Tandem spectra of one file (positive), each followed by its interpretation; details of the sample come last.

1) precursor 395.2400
81.070:88[C6H9+] 89.060:78 95.086:83[C7H11+] 99.044:110[C5H7O2+] 105.033:198[C7H5O+] 107.086:83[C8H11+] 109.101:75[C8H13+] 113.060:114[C6H9O2+] 123.080:82[C8H11O+] 125.096:182[C8H13O+] 127.112:101[C8H15O+] 149.060:78[C9H9O2+] 163.075:194[C10H11O2+] 181.050:84[C9H9O4+] 211.169:245[C13H23O2+] 245.070:149 353.200:78 395.242:999[C22H35O6+ precursor]
Interpretation: Best ion formula, uncertain: C22H35O6+. A better scan would help confirm this. Observed at 3.5 min.

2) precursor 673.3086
69.070:248[C5H9+] 81.070:235[C6H9+] 83.049:298[C5H7O+] 89.060:999[C4H9O2+] 91.054:251[C7H7+] 93.070:240[C7H9+] 95.049:833[C6H7O+] 95.086:210[C7H11+] 97.101:252[C7H13+] 117.070:224[C9H9+] 131.086:243[C10H11+] 133.086:635[C6H13O3+] 143.085:229[C11H11+] 155.086:215[C12H11+] 169.101:276[C13H13+] 195.117:469[C15H15+] 253.159:744[C18H21O+] 313.180:279[C20H25O3+]
Interpretation: Best ion formula, uncertain: C32H49O15+. This ion alone may not settle the call. Observed at 3.5 min.

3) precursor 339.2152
71.086:66[C5H11+] 81.070:65[C6H9+] 85.065:74[C5H9O+] 93.070:49[C7H9+] 95.086:97[C7H11+] 99.081:68[C6H11O+] 105.034:102[C7H5O+] 107.086:52[C8H11+] 109.101:61[C8H13+] 121.101:57[C9H13+] 143.070:61[C7H11O3+] 149.060:123[C9H9O2+] 151.112:54[C10H15O+] 163.076:263[C10H11O2+] 183.102:54[C10H15O3+] 189.091:101 211.094:171 339.214:999[C19H31O5+ precursor]
Interpretation: Likely formula C19H30O5 ([M+H]+, ion C19H31O5+). A better scan would help confirm this. Observed at 3.5 min.
Chance of each structure for C19H30O5 [M+H]+: idebenone, COC1=C(OC)C(=O)C(CCCCCCCCCCO)=C(C)C1=O (0.22); not listed (0.78)

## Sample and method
Species: Homo sapiens
Mass spectrometer: Q Exactive
Time: day 2
Material: arm skin swab
Extract: ethanol-water (9:1)
Method: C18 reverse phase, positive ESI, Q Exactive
